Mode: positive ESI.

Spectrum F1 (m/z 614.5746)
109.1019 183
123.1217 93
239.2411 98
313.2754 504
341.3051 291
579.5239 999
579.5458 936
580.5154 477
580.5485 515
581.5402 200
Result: Best ion formula, uncertain: C37H76NO5+. Retention time: 6.1 min. Energy setting: 20.

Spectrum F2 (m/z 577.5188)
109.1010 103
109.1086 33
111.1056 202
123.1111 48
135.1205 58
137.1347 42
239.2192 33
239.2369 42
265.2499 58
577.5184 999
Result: Best ion formula, uncertain: C37H69O4+. This scan alone may not settle the call. Retention time: 5.7 min. Energy setting: 20.

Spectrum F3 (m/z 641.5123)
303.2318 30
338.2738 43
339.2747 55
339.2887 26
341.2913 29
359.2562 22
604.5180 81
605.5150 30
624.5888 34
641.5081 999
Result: Best ion formula, uncertain: C39H70NaO5+. Another ion of the same compound would help confirm this. Retention time: 5.3 min. Energy setting: 20.

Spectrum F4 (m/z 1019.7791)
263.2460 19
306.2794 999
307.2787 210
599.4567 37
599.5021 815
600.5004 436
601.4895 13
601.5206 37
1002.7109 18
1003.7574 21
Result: C59H108N2O9P+; most likely C59H104NO9P as [M+NH4]+. No structure assigned. Likely class: Glycerophospholipids. Retention time: 5.7 min. Energy setting: 20.
Fragment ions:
- m/z 306.2794 C20H36NO+
- m/z 600.5004 C38H66NO4+
Possible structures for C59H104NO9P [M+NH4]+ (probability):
- CCCCCC=CCC=CCCCCCCCC(=O)NCCOP(=O)(O)OCC(COC(=O)CCCCCCCC=CCC=CCCCCC)OC(=O)CCCCCCCC=CCC=CCCCCC: 0.30
- CCCC=CCC=CCCCCCCCC(=O)OCC(COP(=O)(O)OCCNC(=O)CCCCCCCC=CCC=CCCCCC)OC(=O)CCCCCCCCCC=CCC=CCCCCC: 0.03
- CCCCCC=CCC=CCC=CCCCCCCC(=O)OCC(COP(=O)(O)OCCNC(=O)CCCCCCCC=CCC=CCCCCC)OC(=O)CCCCC=CCCCCCCCCC: 0.03
- something else: 0.64

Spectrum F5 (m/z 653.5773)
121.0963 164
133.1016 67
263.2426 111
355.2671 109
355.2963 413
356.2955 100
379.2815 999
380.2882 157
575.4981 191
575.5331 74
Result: Best ion formula, uncertain: C39H77N2O5+. Another ion of the same compound would help confirm this. Some main peaks are unassigned, so the spectrum may be mixed. Retention time: 5.6 min. Energy setting: 20.

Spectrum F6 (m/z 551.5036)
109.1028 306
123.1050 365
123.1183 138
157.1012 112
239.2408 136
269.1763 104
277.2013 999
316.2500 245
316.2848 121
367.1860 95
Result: By mass alone: 157.1012 C12H13+. Retention time: 5.6 min. Energy setting: 20.

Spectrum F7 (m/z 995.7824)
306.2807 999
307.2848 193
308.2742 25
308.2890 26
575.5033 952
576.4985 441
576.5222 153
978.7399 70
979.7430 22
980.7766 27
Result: C57H108N2O9P+; most likely C57H104NO9P as [M+NH4]+. No structure assigned. Likely class: Glycerophospholipids. Retention time: 5.9 min. Energy setting: 20.
Fragment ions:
- m/z 306.2807 C20H36NO+
- m/z 576.4985 C36H66NO4+
Possible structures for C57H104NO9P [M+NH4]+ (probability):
- CCCCCC=CCC=CCCCCCCCC(=O)NCCOP(=O)(O)OCC(COC(=O)CCCCCCCCCCCCCCC)OC(=O)CCCCCCCC=CCC=CCCCCC: 0.30
- CCCCCC=CCC=CCCCCCCCC(=O)NCCOP(=O)(O)OCC(COC(=O)CCCCCCCC=CCC=CCCCCC)OC(=O)CCCCCCCCCCCCCCC: 0.23
- something else: 0.47

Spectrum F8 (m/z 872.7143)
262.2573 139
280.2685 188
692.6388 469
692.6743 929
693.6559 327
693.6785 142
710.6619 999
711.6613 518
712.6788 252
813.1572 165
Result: C50H98NO10+; most likely C50H97NO10 as [M+H]+. No structure assigned. Likely class: Sphingolipids. This scan alone may not settle the call. Retention time: 5.9 min. Energy setting: 20.
Fragment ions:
- m/z 692.6743 C48H86NO+
- m/z 693.6559 C48H85O2+
- m/z 710.6619 C44H88NO5+
- m/z 711.6613 C48H87O3+
- m/z 712.6788 C44H90NO5+

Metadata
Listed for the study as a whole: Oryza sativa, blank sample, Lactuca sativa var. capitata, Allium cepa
Instrument: Waters Xevo G2 Q-Tof
Sample metadata: tissue: seed; organism: Zea mays subsp. Mays
Project: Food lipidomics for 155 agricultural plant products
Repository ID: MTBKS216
